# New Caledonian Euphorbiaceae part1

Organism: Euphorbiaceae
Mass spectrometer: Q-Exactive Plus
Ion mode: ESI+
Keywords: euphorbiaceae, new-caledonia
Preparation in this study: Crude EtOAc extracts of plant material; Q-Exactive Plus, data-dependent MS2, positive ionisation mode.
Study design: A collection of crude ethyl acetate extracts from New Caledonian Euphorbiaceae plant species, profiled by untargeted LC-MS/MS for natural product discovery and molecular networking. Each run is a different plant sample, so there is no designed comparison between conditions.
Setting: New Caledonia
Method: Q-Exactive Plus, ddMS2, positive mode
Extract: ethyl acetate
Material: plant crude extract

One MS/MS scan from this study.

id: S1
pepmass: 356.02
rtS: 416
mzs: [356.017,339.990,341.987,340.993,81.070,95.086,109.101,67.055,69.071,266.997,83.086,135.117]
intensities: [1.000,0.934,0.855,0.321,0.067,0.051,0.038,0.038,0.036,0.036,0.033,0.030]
Small ions: 95.086 C7H11+, 81.070 C6H9+.
